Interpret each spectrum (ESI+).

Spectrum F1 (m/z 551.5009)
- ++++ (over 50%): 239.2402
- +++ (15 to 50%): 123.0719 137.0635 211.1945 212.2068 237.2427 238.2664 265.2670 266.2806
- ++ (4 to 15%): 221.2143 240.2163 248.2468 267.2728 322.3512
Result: Best ion formula, uncertain: C35H67O4+. A better scan would help confirm this. tR 4231 s.

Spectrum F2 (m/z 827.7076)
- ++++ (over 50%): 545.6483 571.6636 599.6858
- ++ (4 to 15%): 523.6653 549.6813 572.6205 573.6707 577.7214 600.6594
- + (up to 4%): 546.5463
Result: The ion is C51H96NaO6+. A better scan would help confirm this. tR 4226 s.

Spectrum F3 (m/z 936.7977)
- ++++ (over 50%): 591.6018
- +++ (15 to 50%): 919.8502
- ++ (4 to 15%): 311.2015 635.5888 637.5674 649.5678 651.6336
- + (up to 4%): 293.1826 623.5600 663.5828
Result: The ion is C60H106NO6+. A better scan would help confirm this. tR 4245 s.

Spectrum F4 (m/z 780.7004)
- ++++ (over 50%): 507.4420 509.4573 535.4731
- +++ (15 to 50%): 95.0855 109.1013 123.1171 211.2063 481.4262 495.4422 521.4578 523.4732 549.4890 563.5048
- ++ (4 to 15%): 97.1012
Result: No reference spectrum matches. No formula scored well. Fragments with one fitting formula: 123.1171 C9H15+, 109.1013 C8H13+, 97.1012 C7H13+, 95.0855 C7H11+. tR 4149 s.

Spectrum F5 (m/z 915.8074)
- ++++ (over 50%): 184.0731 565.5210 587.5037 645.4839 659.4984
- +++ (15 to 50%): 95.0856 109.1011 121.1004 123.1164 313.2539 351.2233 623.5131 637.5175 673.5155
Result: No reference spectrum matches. No formula scored well. Fragments with one fitting formula: 123.1164 C9H15+, 109.1011 C8H13+, 95.0856 C7H11+. tR 4238 s.

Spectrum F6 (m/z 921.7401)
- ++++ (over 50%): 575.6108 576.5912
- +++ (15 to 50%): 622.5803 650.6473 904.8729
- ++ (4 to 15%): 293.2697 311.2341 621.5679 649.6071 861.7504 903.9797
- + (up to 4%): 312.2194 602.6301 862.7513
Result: Best ion formula, uncertain: C54H102N2O7P+. Another ion of the same compound would help confirm this. tR 4165 s.

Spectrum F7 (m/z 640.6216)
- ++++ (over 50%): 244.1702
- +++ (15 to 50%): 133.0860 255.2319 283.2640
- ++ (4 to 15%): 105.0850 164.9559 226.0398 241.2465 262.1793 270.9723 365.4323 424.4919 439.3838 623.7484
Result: Best ion formula, uncertain: C40H82NO4+. A better scan would help confirm this. tR 4146 s.

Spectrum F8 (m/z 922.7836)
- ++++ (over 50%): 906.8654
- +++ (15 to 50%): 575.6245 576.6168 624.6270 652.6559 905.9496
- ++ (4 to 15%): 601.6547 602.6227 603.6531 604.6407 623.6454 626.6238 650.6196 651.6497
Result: Best ion formula, uncertain: C59H104NO6+. tR 4194 s.

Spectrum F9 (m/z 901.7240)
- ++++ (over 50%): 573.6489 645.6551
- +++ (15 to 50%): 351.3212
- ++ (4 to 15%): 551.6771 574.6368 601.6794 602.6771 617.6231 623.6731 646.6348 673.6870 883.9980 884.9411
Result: Best ion formula, uncertain: C57H98NaO6+. A better scan would help confirm this. tR 4214 s.

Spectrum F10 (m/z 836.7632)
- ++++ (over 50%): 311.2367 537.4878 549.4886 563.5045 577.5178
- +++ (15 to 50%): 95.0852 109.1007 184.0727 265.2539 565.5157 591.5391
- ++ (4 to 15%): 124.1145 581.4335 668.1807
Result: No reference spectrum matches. No formula scored well. Fragments with one fitting formula: 109.1007 C8H13+, 95.0852 C7H11+. tR 4242 s.

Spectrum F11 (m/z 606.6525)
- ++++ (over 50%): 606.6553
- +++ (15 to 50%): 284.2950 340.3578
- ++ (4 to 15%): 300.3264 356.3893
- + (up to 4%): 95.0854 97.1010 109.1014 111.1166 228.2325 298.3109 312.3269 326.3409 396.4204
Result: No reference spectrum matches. Tentative formulas, best first: C41H84NO+ (95% of fragment height). Assuming C41H84NO+: assigned ions: 396.4204 C26H54NO+, 356.3893 C23H50NO+, 340.3578 C22H46NO+, 326.3409 C21H44NO+, 312.3269 C20H42NO+, 300.3264 C19H42NO+, 298.3109 C19H40NO+, 284.2950 C18H38NO+, 228.2325 C14H30NO+, 111.1166 C8H15+, 109.1014 C8H13+, 97.1010 C7H13+, 95.0854 C7H11+. tR 4141 s.

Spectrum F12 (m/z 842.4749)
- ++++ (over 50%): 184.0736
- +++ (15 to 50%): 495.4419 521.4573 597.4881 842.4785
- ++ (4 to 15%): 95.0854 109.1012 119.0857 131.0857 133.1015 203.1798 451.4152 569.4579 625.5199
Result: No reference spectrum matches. No formula scored well. Fragments with one fitting formula: 133.1015 C10H13+, 131.0857 C10H11+, 119.0857 C9H11+, 109.1012 C8H13+, 95.0854 C7H11+. tR 4123 s.

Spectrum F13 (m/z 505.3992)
- ++++ (over 50%): 95.0855 [C7H11+] 97.1010 [C7H13+] 109.1013 [C8H13+] 123.1167 [C9H15+] 137.1328 [C10H17+] 151.1483 [C11H19+]
- +++ (15 to 50%): 98.8570 111.1169 [C8H15+] 115.0829 158.0013 266.2884 324.9945 445.3864 488.2270
Result: Best ion formula, uncertain: C30H53N2O4+. A better scan would help confirm this. Estimated probability 0.73. tR 4108 s.

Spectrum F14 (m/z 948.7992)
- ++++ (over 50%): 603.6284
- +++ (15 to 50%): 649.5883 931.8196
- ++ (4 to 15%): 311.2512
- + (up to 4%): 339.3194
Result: Best ion formula, uncertain: C61H106NO6+. tR 4213 s.

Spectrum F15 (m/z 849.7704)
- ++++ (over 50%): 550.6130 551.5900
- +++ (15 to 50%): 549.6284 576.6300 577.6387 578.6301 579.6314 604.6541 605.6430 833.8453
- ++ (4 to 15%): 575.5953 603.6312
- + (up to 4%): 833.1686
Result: Best ion formula, uncertain: C53H102NO6+. The selected precursor is its M+1 isotope peak. tR 4229 s.

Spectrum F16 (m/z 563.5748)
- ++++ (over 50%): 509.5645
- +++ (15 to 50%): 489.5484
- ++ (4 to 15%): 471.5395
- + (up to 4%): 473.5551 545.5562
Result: Likely inorganic or metal-containing ion. A better scan would help confirm this. Estimated probability 0.71. tR 4135 s.

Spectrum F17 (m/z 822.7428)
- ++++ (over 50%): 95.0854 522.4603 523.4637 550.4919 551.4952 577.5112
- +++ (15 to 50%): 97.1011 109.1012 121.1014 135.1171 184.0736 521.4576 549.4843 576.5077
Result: Best ion formula, uncertain: C51H98NO6+. The selected precursor is its M+2 isotope peak. tR 4181 s.

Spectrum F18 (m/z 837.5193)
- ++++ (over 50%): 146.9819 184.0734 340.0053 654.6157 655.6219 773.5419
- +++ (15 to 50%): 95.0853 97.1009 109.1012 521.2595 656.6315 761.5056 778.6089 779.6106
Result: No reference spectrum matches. No formula scored well. Fragments with one fitting formula: 109.1012 C8H13+, 97.1009 C7H13+, 95.0853 C7H11+. tR 4116 s.

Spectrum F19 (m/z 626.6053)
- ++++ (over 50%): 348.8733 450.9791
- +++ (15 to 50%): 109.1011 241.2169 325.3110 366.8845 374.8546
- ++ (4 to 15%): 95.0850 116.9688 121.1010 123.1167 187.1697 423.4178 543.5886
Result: The ion is C39H80NO4+. A better scan would help confirm this. Some main peaks are unassigned, so the spectrum may be mixed. tR 4119 s.

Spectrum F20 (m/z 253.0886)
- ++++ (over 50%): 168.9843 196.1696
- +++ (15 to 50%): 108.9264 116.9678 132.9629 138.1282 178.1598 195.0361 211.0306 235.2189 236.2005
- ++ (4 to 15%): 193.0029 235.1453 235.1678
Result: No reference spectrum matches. No formula scored well. tR 4135 s.

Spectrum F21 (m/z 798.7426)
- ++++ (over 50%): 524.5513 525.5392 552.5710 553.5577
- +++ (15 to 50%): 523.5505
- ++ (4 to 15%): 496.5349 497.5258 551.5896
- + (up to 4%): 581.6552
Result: Best ion formula, uncertain: C49H98NO6+. The selected precursor is its M+2 isotope peak. tR 4230 s.

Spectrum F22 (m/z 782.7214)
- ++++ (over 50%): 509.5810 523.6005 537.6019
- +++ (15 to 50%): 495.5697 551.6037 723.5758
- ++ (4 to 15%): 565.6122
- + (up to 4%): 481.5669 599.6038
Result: Best ion formula, uncertain: C48H96NO6+. tR 4201 s.

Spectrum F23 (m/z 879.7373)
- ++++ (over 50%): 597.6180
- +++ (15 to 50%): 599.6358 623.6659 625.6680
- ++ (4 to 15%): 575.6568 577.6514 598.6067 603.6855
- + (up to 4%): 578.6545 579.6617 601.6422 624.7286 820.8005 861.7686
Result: The ion is C55H100NaO6+. A better scan would help confirm this. tR 4242 s.

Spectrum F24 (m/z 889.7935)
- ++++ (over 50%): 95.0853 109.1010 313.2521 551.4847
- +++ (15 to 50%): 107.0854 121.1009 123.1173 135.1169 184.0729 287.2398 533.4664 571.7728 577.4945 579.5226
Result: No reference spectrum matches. No formula scored well. Fragments with one fitting formula: 135.1169 C10H15+, 123.1173 C9H15+, 121.1009 C9H13+, 109.1010 C8H13+, 107.0854 C8H11+, 95.0853 C7H11+. tR 4231 s.

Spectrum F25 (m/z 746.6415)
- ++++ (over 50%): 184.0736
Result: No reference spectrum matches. Tentative formulas, best first: C43H89NO6P+ (74% of fragment height). tR 4109 s.

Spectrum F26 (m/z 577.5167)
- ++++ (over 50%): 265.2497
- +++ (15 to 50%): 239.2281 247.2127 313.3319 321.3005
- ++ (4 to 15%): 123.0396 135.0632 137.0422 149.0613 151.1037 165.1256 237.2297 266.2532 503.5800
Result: Best ion formula, uncertain: C37H69O4+. A better scan would help confirm this. tR 4230 s.

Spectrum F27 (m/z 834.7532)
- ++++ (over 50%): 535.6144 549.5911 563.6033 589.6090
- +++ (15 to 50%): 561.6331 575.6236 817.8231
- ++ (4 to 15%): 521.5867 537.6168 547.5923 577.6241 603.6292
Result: Best ion formula, uncertain: C52H100NO6+. A better scan would help confirm this. tR 4206 s.

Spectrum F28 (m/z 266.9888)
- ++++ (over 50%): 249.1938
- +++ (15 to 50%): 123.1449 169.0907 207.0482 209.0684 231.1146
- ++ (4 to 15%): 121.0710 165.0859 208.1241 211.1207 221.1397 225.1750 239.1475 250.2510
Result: Likely inorganic or metal-containing ion. A better scan would help confirm this. Estimated probability 0.78. tR 4105 s.

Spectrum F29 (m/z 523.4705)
- ++++ (over 50%): 95.0855 [C7H11+] 523.4720 [C33H63O4+ (precursor)]
- +++ (15 to 50%): 97.1012 [C7H13+] 109.1012 [C8H13+] 123.1170 [C9H15+] 211.2062 [C14H27O+]
- ++ (4 to 15%): 111.1169 [C8H15+] 137.1328 [C10H17+] 151.1484 [C11H19+] 239.2375 [C16H31O+]
- + (up to 4%): 193.1955 [C14H25+] 221.2275 [C16H29+] 254.2847 268.3004
Result: Best ion formula, uncertain: C33H63O4+. tR 4177 s.

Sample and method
Organism or sample type: Homo sapiens
Acquired on: LTQ Orbitrap Velos
Study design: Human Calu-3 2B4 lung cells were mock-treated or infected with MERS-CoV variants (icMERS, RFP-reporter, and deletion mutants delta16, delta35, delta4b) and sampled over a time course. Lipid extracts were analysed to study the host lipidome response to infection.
This injection: method: lipidomics, positive mode; time: 12 hours; treatment: MERS-CoV delta16 mutant infection; material: Calu-3 2B4 cells
Title: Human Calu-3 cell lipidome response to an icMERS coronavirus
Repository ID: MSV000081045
